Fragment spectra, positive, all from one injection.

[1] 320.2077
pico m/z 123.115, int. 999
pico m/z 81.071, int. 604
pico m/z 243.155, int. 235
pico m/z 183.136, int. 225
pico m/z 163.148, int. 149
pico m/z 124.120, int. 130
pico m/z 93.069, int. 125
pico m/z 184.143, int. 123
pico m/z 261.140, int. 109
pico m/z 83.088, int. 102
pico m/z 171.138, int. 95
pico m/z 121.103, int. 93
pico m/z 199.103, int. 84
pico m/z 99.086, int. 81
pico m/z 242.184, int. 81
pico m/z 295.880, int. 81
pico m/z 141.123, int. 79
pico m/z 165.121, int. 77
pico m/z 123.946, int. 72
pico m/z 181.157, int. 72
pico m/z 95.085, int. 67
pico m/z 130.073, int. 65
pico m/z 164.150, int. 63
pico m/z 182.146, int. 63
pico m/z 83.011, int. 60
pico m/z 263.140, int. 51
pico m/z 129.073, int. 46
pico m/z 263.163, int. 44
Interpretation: Composition C15H30NO6+; not identified further. This scan alone may not settle the call. Much of the strong signal is not assigned to this ion. Retention time: 221 s.

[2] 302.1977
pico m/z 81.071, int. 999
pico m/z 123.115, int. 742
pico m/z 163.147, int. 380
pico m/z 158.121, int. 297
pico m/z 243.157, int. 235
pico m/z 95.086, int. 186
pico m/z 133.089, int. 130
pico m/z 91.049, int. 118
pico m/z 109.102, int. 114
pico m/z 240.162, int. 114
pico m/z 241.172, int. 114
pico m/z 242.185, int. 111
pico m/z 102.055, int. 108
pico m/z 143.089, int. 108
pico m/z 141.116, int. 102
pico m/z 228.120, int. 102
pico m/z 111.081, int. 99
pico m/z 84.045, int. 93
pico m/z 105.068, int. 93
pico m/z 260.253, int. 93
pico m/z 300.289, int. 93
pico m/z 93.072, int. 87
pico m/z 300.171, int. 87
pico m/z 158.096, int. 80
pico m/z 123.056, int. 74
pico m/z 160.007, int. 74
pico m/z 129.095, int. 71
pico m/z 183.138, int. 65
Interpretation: Small ions: 111.081 C7H11O+, 109.102 C8H13+, 102.055 C4H8NO2+, 95.086 C7H11+, 81.071 C6H9+. Retention time: 221 s.

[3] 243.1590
pico m/z 123.116, int. 999 [C9H15+]
pico m/z 81.072, int. 594
pico m/z 124.119, int. 117
pico m/z 183.136, int. 75
pico m/z 85.065, int. 55 [C5H9O+]
pico m/z 79.056, int. 51
pico m/z 95.085, int. 36
pico m/z 107.096, int. 25
pico m/z 121.101, int. 25
pico m/z 125.095, int. 25
pico m/z 127.078, int. 23
pico m/z 202.213, int. 22
pico m/z 122.103, int. 19
pico m/z 82.074, int. 19
pico m/z 109.102, int. 18
pico m/z 120.904, int. 18
pico m/z 130.161, int. 18
pico m/z 226.178, int. 17
pico m/z 196.975, int. 16
pico m/z 241.231, int. 15
pico m/z 201.115, int. 15
pico m/z 80.055, int. 14
Interpretation: Composition C13H23O4+; not identified further. This scan alone may not settle the call. Retention time: 222 s.

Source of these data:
Organism: Homo sapiens
Acquired on: maXis
Method: RP C18 LC-MS/MS positive, maXis qTOF
Material: feces (swab extract)
Extract: 90% ethanol
Project: AMG 500 antibiotics 09222016
Repository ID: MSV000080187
